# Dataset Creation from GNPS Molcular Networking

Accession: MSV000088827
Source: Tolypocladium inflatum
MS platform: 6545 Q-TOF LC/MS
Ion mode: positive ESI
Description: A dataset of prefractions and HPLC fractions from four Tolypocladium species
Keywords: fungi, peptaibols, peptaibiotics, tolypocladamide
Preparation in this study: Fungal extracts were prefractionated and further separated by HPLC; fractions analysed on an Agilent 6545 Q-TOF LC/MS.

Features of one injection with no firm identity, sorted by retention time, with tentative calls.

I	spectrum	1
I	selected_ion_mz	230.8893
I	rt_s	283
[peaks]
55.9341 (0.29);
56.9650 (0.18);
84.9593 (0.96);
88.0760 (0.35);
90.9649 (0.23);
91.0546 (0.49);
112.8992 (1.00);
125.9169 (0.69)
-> Likely inorganic or metal-containing ion. A better scan would help confirm this.

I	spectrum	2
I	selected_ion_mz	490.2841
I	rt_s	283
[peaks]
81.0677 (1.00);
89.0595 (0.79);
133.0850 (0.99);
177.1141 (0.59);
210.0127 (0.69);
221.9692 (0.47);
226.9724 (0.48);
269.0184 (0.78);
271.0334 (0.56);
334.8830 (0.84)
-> Low-mass fragments fit 89.0595 C4H9O2+. Formula: undetermined. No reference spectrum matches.

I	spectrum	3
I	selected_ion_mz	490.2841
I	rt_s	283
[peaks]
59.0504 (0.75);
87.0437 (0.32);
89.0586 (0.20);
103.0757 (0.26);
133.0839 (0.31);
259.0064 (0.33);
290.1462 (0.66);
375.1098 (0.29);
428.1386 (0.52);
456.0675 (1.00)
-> Low-mass fragments fit 103.0757 C5H11O2+, 87.0437 C4H7O2+. Formula: undetermined. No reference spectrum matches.

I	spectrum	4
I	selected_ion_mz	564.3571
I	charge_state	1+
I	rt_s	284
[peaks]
89.0590 (1.00) C4H9O2+;
103.0395 (0.18) C4H7O3+;
133.0891 (0.37);
184.0710 (0.21);
220.0241 (0.19);
326.2003 (0.17);
328.8504 (0.11);
361.8596 (0.03);
459.2271 (0.05);
546.2968 (0.10)
-> Best ion formula, uncertain: C24H54NO13+. A better scan would help confirm this.

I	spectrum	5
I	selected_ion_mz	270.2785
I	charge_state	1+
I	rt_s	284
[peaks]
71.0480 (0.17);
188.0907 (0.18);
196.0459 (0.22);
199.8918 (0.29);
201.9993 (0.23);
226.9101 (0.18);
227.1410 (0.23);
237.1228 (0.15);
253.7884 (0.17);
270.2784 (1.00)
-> Best ion formula, uncertain: C17H36NO+. A better scan would help confirm this. Some main peaks are unassigned, so the spectrum may be mixed.

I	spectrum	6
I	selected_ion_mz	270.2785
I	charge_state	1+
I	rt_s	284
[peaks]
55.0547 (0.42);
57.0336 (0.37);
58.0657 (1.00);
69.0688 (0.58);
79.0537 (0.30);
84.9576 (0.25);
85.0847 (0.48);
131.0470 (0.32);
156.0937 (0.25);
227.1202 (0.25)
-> Best ion formula, uncertain: C17H36NO+.

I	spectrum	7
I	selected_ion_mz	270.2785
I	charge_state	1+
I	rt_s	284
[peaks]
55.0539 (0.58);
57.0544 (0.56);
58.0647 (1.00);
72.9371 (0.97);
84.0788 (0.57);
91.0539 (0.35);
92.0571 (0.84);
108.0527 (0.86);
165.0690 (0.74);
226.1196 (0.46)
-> Best ion formula, uncertain: C17H36NO+. A better scan would help confirm this. Some main peaks are unassigned, so the spectrum may be mixed.

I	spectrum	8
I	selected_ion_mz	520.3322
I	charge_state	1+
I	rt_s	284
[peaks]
87.0438 (0.41) C4H7O2+;
89.0590 (1.00) C4H9O2+ (piece *CCOCCO);
133.0868 (0.21) C6H13O3+ (piece *CCOCCOCCO);
221.1389 (0.13) C10H21O5+ (piece *CCOCCOCCOCCOCCO);
443.1295 (0.07);
475.2036 (0.08);
503.3552 (0.06)
-> [M+NH4]+ of C22H46O12, probably undecaethylene glycol, OCCOCCOCCOCCOCCOCCOCCOCCOCCOCCOCCO. A better scan would help confirm this.
Possible structures for C22H46O12 [M+NH4]+ (probability): undecaethylene glycol, OCCOCCOCCOCCOCCOCCOCCOCCOCCOCCOCCO (90%); other (10%)

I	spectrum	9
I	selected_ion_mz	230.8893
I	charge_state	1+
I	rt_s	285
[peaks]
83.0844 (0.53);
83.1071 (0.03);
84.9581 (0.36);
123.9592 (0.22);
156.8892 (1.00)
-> Best ion formula, uncertain: C4HBrNaO5+. Some main peaks are unassigned, so the spectrum may be mixed.

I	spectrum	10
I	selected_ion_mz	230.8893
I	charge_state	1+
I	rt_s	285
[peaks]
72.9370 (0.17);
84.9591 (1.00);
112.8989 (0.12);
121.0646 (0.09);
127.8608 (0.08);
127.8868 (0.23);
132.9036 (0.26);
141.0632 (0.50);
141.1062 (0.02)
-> Likely inorganic or metal-containing ion. A better scan would help confirm this.

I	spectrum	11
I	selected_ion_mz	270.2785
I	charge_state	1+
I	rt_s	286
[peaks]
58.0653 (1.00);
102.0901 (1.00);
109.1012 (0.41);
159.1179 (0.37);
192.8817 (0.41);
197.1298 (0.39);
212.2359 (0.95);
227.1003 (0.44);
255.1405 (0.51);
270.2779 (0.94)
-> Low-mass fragments fit 58.0653 C3H8N+. Formula: undetermined. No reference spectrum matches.

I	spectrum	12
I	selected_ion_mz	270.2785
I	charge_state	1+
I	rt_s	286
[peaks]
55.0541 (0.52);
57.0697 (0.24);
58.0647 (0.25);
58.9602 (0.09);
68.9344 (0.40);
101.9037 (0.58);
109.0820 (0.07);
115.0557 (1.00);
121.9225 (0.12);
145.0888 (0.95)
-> Best ion formula, uncertain: C17H36NO+. A better scan would help confirm this. Some main peaks are unassigned, so the spectrum may be mixed.

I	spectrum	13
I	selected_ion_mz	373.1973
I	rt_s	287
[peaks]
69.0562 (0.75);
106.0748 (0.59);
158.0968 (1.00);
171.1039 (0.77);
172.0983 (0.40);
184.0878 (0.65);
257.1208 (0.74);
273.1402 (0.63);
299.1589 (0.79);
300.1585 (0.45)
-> Low-mass fragments fit 158.0968 C11H12N+. Formula: undetermined. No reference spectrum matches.

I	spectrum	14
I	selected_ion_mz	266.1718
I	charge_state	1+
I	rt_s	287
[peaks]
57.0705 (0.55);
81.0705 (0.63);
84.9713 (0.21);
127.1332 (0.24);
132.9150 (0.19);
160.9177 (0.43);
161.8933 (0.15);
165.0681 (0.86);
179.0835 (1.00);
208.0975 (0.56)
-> Low-mass fragments fit 81.0705 C6H9+, 57.0705 C4H9+. Formula: undetermined. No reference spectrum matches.

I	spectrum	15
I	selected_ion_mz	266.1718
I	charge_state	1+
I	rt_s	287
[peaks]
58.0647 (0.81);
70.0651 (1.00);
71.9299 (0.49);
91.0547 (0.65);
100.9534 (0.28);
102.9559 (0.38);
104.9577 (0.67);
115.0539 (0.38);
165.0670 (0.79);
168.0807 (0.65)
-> Low-mass fragments fit 70.0651 C4H8N+, 58.0647 C3H8N+. Formula: undetermined. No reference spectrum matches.

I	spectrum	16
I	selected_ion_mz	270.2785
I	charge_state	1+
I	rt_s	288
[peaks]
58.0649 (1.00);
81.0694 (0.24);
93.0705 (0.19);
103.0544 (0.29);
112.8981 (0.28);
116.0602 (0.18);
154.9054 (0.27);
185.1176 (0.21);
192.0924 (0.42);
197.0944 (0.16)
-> Best ion formula, uncertain: C17H36NO+.

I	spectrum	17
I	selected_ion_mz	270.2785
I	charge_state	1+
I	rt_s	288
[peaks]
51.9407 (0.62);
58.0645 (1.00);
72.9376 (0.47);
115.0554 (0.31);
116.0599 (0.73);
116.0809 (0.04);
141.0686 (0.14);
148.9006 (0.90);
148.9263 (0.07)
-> Best ion formula, uncertain: C17H36NO+. Some main peaks are unassigned, so the spectrum may be mixed.

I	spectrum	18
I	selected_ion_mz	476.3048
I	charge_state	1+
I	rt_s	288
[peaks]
89.0595 (1.00) C4H9O2+ (piece *CCOCCO);
102.0686 (0.24);
133.0869 (0.06) C6H13O3+ (piece *CCOCCOCCO);
177.1093 (0.15);
255.1363 (0.08);
327.0680 (0.09);
372.9624 (0.07);
421.1051 (0.06);
435.0898 (0.08);
441.8081 (0.07)
-> [M+NH4]+ of C20H42O11, probably decaethylene glycol, OCCOCCOCCOCCOCCOCCOCCOCCOCCOCCO.
Possible structures for C20H42O11 [M+NH4]+ (probability): decaethylene glycol, OCCOCCOCCOCCOCCOCCOCCOCCOCCOCCO (87%); other (13%)

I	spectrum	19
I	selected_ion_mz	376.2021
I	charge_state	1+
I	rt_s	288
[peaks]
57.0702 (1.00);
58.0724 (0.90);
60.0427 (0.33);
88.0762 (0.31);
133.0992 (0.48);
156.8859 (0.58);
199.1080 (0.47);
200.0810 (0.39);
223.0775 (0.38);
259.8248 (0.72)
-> Best ion formula, uncertain: C23H26N3O2+. A better scan would help confirm this. Some main peaks are unassigned, so the spectrum may be mixed.

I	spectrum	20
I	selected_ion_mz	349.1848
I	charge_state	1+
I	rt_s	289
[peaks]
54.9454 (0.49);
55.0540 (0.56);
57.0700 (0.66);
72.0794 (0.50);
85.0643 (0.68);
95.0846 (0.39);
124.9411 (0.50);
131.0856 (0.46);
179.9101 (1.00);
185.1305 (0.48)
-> Low-mass fragments fit 131.0856 C10H11+, 57.0700 C4H9+, 55.0540 C4H7+. Formula: undetermined. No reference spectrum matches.

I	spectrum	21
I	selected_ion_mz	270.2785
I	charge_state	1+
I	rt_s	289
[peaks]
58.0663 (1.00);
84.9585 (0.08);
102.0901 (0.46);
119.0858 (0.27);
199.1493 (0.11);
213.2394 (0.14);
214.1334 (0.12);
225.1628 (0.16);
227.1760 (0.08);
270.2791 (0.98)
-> Ion formula C17H36NO+; adduct and structure open. A better scan would help confirm this.

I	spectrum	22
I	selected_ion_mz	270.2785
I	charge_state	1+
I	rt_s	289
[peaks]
55.0547 (1.00) C4H7+;
58.0647 (0.90) C3H8N+;
72.9375 (0.21);
95.0861 (0.22) C7H11+ (loss of C10H25NO);
105.0708 (0.18);
126.0901 (0.27);
144.0886 (0.22);
153.0689 (0.58);
178.9032 (0.26);
195.1050 (0.17)
-> Best ion formula, uncertain: C17H36NO+.

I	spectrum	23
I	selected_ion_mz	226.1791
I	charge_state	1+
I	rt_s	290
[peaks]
53.0385 (1.00) C4H5+ (loss of C9H19NO2);
55.0542 (0.75) C4H7+ (loss of C9H17NO2);
69.0728 (0.13);
91.0539 (0.33) C7H7+ (loss of C6H17NO2);
100.1120 (0.37) C6H14N+ (loss of C7H10O2);
119.0493 (0.78) C8H7O+ (loss of C5H17NO);
128.0608 (0.73);
140.0476 (0.42);
152.9052 (0.22)
-> Ion formula C13H24NO2+; adduct and structure open. A better scan would help confirm this.

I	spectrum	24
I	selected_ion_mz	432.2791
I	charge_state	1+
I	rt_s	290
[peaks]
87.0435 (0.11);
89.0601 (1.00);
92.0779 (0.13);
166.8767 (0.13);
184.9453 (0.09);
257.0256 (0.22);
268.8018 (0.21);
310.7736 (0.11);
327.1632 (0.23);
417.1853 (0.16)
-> Best ion formula, uncertain: C18H42NO10+. A better scan would help confirm this. Some main peaks are unassigned, so the spectrum may be mixed.

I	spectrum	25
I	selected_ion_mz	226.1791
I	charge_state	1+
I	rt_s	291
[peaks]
55.0176 (0.14) C3H3O+ (loss of C10H21NO);
55.0546 (1.00) C4H7+ (loss of C9H17NO2);
57.0705 (0.25) C4H9+ (loss of C9H15NO2);
67.0552 (0.25) C5H7+ (loss of C8H17NO2);
67.9341 (0.25);
72.0797 (0.16);
92.0568 (0.15);
139.8665 (0.10);
146.0831 (0.25);
170.1059 (0.23)
-> Best ion formula, uncertain: C13H24NO2+.

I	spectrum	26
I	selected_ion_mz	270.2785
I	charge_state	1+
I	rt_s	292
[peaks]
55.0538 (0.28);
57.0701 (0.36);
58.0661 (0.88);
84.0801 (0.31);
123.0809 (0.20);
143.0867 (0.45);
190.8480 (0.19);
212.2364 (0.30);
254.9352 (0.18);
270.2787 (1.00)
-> Best ion formula, uncertain: C17H36NO+. A better scan would help confirm this.

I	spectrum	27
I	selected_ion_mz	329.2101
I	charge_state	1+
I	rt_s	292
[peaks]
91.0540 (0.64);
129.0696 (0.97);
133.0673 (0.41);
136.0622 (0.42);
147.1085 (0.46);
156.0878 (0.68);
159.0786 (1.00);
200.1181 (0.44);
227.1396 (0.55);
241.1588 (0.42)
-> Best ion formula, uncertain: C21H29O3+. Some main peaks are unassigned, so the spectrum may be mixed.

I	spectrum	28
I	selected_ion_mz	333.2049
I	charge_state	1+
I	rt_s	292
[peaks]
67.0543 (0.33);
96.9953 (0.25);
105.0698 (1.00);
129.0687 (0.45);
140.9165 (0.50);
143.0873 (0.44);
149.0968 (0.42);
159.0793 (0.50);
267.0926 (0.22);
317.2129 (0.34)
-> Ion formula C20H29O4+; adduct and structure open.

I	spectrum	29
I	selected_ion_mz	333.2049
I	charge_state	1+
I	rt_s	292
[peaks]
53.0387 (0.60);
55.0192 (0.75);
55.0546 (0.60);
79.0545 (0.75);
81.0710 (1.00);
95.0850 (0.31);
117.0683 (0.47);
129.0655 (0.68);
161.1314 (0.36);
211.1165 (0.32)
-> C20H29O4+; most likely C20H28O4 as [M+H]+. No structure assigned.

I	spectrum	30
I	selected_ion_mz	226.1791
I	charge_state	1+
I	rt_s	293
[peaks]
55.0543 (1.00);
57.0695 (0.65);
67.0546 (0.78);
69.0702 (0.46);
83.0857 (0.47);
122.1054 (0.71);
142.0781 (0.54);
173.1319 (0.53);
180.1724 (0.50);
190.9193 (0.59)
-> Best ion formula, uncertain: C13H24NO2+.

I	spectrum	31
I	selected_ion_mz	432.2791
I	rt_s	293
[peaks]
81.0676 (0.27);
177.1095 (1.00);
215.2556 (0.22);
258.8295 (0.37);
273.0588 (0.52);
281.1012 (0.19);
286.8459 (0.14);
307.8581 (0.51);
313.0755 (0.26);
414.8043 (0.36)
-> Best ion formula, uncertain: C18H42NO10+. A better scan would help confirm this. Some main peaks are unassigned, so the spectrum may be mixed.

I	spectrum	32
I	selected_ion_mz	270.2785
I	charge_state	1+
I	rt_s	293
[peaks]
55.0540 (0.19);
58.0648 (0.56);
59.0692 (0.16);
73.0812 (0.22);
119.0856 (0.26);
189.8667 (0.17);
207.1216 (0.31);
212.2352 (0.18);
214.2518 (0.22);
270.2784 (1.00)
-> Best ion formula, uncertain: C17H36NO+. A better scan would help confirm this.

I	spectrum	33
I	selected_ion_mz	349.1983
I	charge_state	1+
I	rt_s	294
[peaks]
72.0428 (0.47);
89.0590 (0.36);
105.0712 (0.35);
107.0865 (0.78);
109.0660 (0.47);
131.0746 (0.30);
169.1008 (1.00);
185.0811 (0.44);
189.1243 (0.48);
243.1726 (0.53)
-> Low-mass fragments fit 169.1008 C13H13+. Formula: undetermined. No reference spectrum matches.

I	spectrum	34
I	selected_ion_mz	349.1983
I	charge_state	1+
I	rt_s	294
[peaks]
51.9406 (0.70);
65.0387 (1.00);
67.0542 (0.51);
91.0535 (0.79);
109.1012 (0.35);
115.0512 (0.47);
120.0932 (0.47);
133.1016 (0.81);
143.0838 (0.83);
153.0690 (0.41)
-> Low-mass fragments fit 133.1016 C10H13+, 109.1012 C8H13+, 67.0542 C5H7+, 65.0387 C5H5+. Formula: undetermined. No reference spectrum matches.
